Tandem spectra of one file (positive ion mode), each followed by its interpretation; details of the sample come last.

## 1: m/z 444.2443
70.065 100
72.081 28
86.097 37
97.029 80 C5H5O2+
111.044 43 C6H7O2+
129.103 43
155.070 99 C8H11O3+
173.081 97 C8H13O4+
217.119 34
229.155 86
Tentative composition C18H38NO11+. (p = 0.77). RT 115 s.

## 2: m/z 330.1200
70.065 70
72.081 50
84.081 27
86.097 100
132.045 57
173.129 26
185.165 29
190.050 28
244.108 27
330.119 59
Small ions: 173.129 C8H17N2O2+, 86.097 C5H12N+, 84.081 C5H10N+, 72.081 C4H10N+, 70.065 C4H8N+. Possible markers: 86.097 (leucine or isoleucine immonium), 84.081 (lysine or pipecolate immonium), 70.065 (proline immonium). Candidate ion formulas, none certain: C15H16N5O4+ (74% of fragment height). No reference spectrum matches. RT 137 s.

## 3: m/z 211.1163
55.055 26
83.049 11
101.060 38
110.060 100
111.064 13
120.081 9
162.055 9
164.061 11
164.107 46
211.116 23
Ion formula C11H16NO3+; adduct and structure open. The selected precursor is its M+1 isotope peak. (p = 0.95). RT 120 s.

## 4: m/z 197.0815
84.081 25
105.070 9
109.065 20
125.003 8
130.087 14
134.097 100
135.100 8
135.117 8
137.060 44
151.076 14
Losses from the precursor: CH2O2 to 151.076, C2H4O2 to 137.060. Small ions: 151.076 C9H11O2+, 137.060 C8H9O2+, 134.097 C9H12N+, 109.065 C7H9O+, 105.070 C8H9+. No formula scored well. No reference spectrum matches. RT 97 s.

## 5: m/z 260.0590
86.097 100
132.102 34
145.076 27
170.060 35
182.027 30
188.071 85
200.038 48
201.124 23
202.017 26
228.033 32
Tentative composition C10H14NO5S+. This ion alone may not settle the call. RT 127 s.

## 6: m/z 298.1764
70.065 30 C4H8N+
81.045 26 C4H5N2+
86.097 29 C5H12N+
114.066 28 C4H8N3O+ loss of C10H16O3
116.071 35 C5H10NO2+ loss of C9H14N2O2
125.071 33 C6H9N2O+ loss of C8H15NO3
142.098 24 C6H12N3O+ loss of C8H12O3
280.118 28
280.166 100 C14H22N3O3+ loss of H2O
298.177 79 C14H24N3O4+ precursor
Likely formula C14H23N3O4 ([M+H]+, ion C14H24N3O4+). A better scan would help confirm this. (p = 0.75). RT 45 s.

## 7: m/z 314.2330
70.065 21 C4H8N+
72.081 100 C4H10N+
84.081 17 C5H10N+
86.097 55 C5H12N+
90.091 33 C4H12NO+
114.066 40
116.071 21 C5H10NO2+ loss of C12H22O2
161.133 44 C12H17+ loss of C5H15NO4
201.124 17
314.233 28 C17H32NO4+ precursor
Ion formula C17H32NO4+; adduct and structure open. A better scan would help confirm this. (p = 0.97). RT 130 s.

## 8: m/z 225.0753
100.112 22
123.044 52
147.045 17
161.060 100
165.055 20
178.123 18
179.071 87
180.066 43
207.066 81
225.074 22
Losses from the precursor: H2O to 207.066, CH2O2 to 179.071, C2H4O2 to 165.055, CH2O2 + H2O to 161.060. Small ions: 123.044 C7H7O2+. No formula scored well. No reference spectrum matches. RT 121 s.

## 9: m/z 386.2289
70.065 20 C4H8N+
72.081 9 C4H10N+
84.081 11 C5H10N+
86.097 14 C5H12N+
91.888 7
110.072 38 C5H8N3+
156.077 20 C6H10N3O2+
229.155 16 C11H21N2O3+ loss of C7H11NO3
340.223 22
386.229 100 C18H32N3O6+ precursor
Tentative composition C18H32N3O6+. (p = 0.74). RT 107 s.

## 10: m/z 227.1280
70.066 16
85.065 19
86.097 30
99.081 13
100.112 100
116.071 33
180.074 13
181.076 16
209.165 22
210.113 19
Small ions: 99.081 C6H11O+, 86.097 C5H12N+, 85.065 C5H9O+, 70.066 C4H8N+. Possible markers: 86.097 (leucine or isoleucine immonium), 70.066 (proline immonium). No formula scored well. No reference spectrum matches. RT 109 s.

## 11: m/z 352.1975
84.081 16 C5H10N+
86.097 25 C5H12N+
97.028 12 C5H5O2+
113.060 18 C6H9O2+
132.102 16 C6H14NO2+
185.129 10
212.128 14
258.134 100 C12H20NO5+ loss of C3H10O3
259.137 13
334.186 32 C15H28NO7+ loss of H2O
Likely formula C15H29NO8 ([M+H]+, ion C15H30NO8+). (p = 0.89). RT 44 s.

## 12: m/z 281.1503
70.066 29 C4H8N+
72.081 32 C4H10N+
84.081 62 C5H10N+ loss of C9H11NO4
86.097 60 C5H12N+ loss of C9H9NO4
100.076 74 C5H10NO+ loss of C9H11NO3
116.071 23 C5H10NO2+ loss of C9H11NO2
120.081 33 C8H10N+ loss of C6H11NO4
129.102 19 C6H13N2O+ loss of C8H8O3
136.076 100 C8H10NO+ loss of C6H11NO3
281.150 26 C14H21N2O4+ precursor
Likely formula C14H20N2O4 ([M+H]+, ion C14H21N2O4+). Class: Carboxylic acids and derivatives. (p = 0.89). RT 132 s.
Candidates for C14H20N2O4 [M+H]+, with the chance of each: 45% 2-(5-aminopentanoylamino)-3-(4-hydroxyphenyl)propanoic acid, NCCCCC(=O)NC(Cc1ccc(O)cc1)C(=O)O; 6% CNCCCC(=O)NC(Cc1ccc(O)cc1)C(=O)O; 3% CC(CCN)C(=O)NC(Cc1ccc(O)cc1)C(=O)O; 46% not listed

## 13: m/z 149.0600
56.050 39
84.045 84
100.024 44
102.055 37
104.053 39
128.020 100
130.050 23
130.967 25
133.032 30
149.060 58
Tentative composition C9H9O2+. This ion alone may not settle the call. Much of the strong signal is not assigned to this ion. RT 81 s.

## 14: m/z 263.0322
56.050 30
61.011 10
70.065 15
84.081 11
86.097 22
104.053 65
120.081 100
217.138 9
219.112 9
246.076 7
Small ions: 84.081 C5H10N+, 70.065 C4H8N+, 56.050 C3H6N+. Possible markers: 70.065 (proline immonium). No formula scored well. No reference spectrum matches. RT 102 s.

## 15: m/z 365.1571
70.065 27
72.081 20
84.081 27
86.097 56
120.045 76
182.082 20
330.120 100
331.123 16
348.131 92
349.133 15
Losses from the precursor: NH3 to 348.131, H2O + NH3 to 330.120. Small ions: 86.097 C5H12N+, 84.081 C5H10N+, 72.081 C4H10N+, 70.065 C4H8N+. Possible markers: 86.097 (leucine or isoleucine immonium), 84.081 (lysine or pipecolate immonium), 70.065 (proline immonium). No formula scored well. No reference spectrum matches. RT 134 s.

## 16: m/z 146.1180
81.070 64 C6H9+ loss of CH7NO2
84.045 70 C4H6NO+ loss of C3H10O
84.081 77 C5H10N+ loss of C2H6O2
86.097 32 C5H12N+ loss of C2H4O2
100.112 26 C6H14N+ loss of CH2O2
101.060 52 C5H9O2+ loss of C2H7N
102.055 28 C4H8NO2+ loss of C3H8
118.065 100
128.107 36 C7H14NO+ loss of H2O
146.118 96 C7H16NO2+ precursor
Ion formula C7H16NO2+; adduct and structure open. (p = 1.00). RT 59 s.

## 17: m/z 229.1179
55.055 4
70.065 19 C4H8N+ loss of C6H9NO4
72.081 72 C4H10N+ loss of C6H7NO4
86.097 100 C5H12N+ loss of C5H5NO4
116.071 53 C5H10NO2+ loss of C5H7NO2
132.102 6 C6H14NO2+ loss of C4H3NO2
185.165 4
Likely formula C10H16N2O4 ([M+H]+, ion C10H17N2O4+). (p = 0.88). RT 50 s.
Candidates for C10H16N2O4 [M+H]+, with the chance of each: 24% Pyroglutamylvaline, CC(C)C(NC(=O)C1CCC(=O)N1)C(=O)O; 3% Hydroxyprolyl-Proline, O=C(O)C1CCCN1C(=O)C1CC(O)CN1; 3% CC(C)C(N)C(=O)N1C(=O)CCC1C(=O)O; 70% not listed

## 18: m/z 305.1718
70.066 26 C4H8N+
72.081 26 C4H10N+
84.081 35 C5H10N+
86.097 29 C5H12N+
99.044 31 C5H7O2+
100.076 100 C5H10NO+
113.071 39 C5H9N2O+ loss of C8H16O5
116.071 25 C5H10NO2+ loss of C8H15NO4
129.102 19 C6H13N2O+ loss of C7H12O5
146.082 57 C6H12NO3+ loss of C7H13NO3
Likely formula C13H24N2O6 ([M+H]+, ion C13H25N2O6+). (p = 0.75). RT 73 s.

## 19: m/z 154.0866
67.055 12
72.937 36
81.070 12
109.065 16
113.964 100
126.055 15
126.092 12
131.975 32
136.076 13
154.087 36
Tentative composition C8H12NO2+. This ion alone may not settle the call. Much of the strong signal is not assigned to this ion. RT 91 s.

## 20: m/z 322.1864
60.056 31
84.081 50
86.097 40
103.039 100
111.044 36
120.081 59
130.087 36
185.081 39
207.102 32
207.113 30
Candidate ion formulas, none certain: C14H28NO7+ (73% of fragment height). If C14H28NO7+: main product ions: 207.102 C12H15O3+, 111.044 C6H7O2+, 103.039 C4H7O3+. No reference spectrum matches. RT 62 s.

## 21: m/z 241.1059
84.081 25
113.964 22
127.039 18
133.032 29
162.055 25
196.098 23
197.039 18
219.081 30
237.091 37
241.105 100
Small ions: 127.039 C6H7O3+, 84.081 C5H10N+. Possible markers: 84.081 (lysine or pipecolate immonium). No formula scored well. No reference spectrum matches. RT 73 s.

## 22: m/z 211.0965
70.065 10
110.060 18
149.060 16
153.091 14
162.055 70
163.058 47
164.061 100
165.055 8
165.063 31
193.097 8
Small ions: 70.065 C4H8N+. No formula scored well. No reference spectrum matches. RT 117 s.

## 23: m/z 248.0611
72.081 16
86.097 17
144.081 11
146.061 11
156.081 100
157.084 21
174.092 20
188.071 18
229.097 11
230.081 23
Likely calcium adduct ion: CaC11H14NO3+. (p = 0.51). RT 104 s.

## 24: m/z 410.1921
72.081 65 C4H10N+
84.045 19 C4H6NO+
84.081 21 C5H10N+
136.076 75 C8H10NO+
165.055 35 C9H9O3+
182.082 92 C9H12NO3+
183.113 75 C9H15N2O2+
201.124 100 C9H17N2O3+
211.108 19 C10H15N2O3+ loss of C9H13NO4
229.118 29 C10H17N2O4+ loss of C9H11NO3
Likely Glu-Val-Tyr, CC(C)C(NC(=O)C(N)CCC(=O)O)C(=O)NC(Cc1ccc(O)cc1)C(=O)O or a close isomer (C19H27N3O7, [M+H]+). (p = 0.72). RT 70 s.
Candidates for C19H27N3O7 [M+H]+, with the chance of each: 72% Glu-Val-Tyr, CC(C)C(NC(=O)C(N)CCC(=O)O)C(=O)NC(Cc1ccc(O)cc1)C(=O)O; 28% not listed

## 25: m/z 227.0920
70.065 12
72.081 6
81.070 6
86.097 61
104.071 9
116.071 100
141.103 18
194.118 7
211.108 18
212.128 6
Small ions: 116.071 C5H10NO2+, 104.071 C4H10NO2+, 81.070 C6H9+, 72.081 C4H10N+, 70.065 C4H8N+. No formula scored well. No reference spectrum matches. RT 78 s.

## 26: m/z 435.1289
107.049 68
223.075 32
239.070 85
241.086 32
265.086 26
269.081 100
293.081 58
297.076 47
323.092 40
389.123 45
Losses from the precursor: CH2O2 to 389.123. Small ions: 107.049 C7H7O+. No formula scored well. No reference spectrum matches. RT 125 s.

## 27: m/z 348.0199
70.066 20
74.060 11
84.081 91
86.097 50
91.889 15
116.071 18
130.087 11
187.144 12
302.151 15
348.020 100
Tentative composition C11H11N5NaO3S2+. This ion alone may not settle the call. RT 95 s.

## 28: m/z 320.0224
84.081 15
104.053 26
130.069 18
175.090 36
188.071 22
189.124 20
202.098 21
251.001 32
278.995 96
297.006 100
Small ions: 84.081 C5H10N+. Possible markers: 84.081 (lysine or pipecolate immonium). No formula scored well. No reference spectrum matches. RT 105 s.

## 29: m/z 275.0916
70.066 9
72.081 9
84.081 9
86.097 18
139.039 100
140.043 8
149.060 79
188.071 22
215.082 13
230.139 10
Small ions: 139.039 C7H7O3+, 86.097 C5H12N+, 84.081 C5H10N+, 72.081 C4H10N+, 70.066 C4H8N+. Possible markers: 86.097 (leucine or isoleucine immonium). No formula scored well. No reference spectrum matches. RT 109 s.

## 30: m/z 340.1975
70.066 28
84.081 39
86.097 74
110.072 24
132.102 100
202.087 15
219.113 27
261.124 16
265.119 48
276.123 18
Small ions: 132.102 C6H14NO2+, 110.072 C5H8N3+, 86.097 C5H12N+, 84.081 C5H10N+, 70.066 C4H8N+. Possible markers: 110.072 (histidine immonium), 86.097 (leucine or isoleucine immonium), 84.081 (lysine or pipecolate immonium). No formula scored well. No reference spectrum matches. RT 23 s.

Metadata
Organism or sample type: Homo sapiens
Mass spectrometer: Q Exactive
Study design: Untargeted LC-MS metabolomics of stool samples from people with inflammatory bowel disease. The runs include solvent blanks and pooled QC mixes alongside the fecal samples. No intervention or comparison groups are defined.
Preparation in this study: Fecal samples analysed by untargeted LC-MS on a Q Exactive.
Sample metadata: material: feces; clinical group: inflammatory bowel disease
Project: IBD Stool Samples Metabolomics
